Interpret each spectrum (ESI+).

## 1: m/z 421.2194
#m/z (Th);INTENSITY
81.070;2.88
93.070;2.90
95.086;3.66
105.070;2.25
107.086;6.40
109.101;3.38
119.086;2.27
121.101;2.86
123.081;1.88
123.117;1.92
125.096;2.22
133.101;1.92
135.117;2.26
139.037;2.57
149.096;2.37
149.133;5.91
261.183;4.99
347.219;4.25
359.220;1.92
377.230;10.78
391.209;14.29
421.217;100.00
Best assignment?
Neutral losses: CH2O to 391.209, CO2 to 377.230, C2H2O3 to 347.219. By mass alone: 149.133 C11H17+, 149.096 C10H13O+, 135.117 C10H15+, 133.101 C10H13+, 125.096 C8H13O+, 123.117 C9H15+, 123.081 C8H11O+, 121.101 C9H13+, 119.086 C9H11+, 109.101 C8H13+, 107.086 C8H11+, 105.070 C8H9+, 95.086 C7H11+, 93.070 C7H9+, 81.070 C6H9+. Formula candidates: C21H34NaO7+, score 0.27. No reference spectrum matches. RT = 10.3 min

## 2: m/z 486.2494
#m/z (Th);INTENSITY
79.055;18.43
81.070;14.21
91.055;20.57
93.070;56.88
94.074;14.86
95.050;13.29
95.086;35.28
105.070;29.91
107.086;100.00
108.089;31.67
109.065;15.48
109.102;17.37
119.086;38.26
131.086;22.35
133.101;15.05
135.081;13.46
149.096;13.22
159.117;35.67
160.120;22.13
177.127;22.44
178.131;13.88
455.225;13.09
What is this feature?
Ion formula probably C27H36NO7+. RT = 10.3 min.
Fragment ions: m/z 79.055 C6H7+ | m/z 81.070 C6H9+ | m/z 91.055 C7H7+ | m/z 93.070 C7H9+ | m/z 95.050 C6H7O+ | m/z 95.086 C7H11+ | m/z 105.070 C8H9+ | m/z 107.086 C8H11+ | m/z 109.065 C7H9O+ | m/z 109.102 C8H13+ | m/z 119.086 C9H11+ | m/z 131.086 C10H11+ | m/z 133.101 C10H13+ | m/z 135.081 C9H11O+ | m/z 149.096 C10H13O+ | m/z 159.117 C12H15+ | m/z 177.127 C12H17O+

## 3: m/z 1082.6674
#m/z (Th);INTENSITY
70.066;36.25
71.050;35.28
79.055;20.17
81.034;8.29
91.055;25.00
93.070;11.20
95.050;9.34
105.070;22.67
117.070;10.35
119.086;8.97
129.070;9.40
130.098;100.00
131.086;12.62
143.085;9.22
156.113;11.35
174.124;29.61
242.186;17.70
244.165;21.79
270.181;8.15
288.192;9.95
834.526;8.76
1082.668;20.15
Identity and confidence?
By mass alone: 174.124 C7H16N3O2+, 156.113 C7H14N3O+, 143.085 C11H11+, 131.086 C10H11+, 130.098 C5H12N3O+, 129.070 C10H9+, 119.086 C9H11+, 117.070 C9H9+, 105.070 C8H9+, 95.050 C6H7O+, 93.070 C7H9+, 91.055 C7H7+, 81.034 C5H5O+, 79.055 C6H7+, 71.050 C4H7O+, 70.066 C4H8N+. Formula: undetermined. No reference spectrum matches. RT = 10.3 min

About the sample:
Study organism: Streptomyces
Acquired on: Q Exactive
Extract: methanol
Genotype: wild type
Medium: MYM
Study: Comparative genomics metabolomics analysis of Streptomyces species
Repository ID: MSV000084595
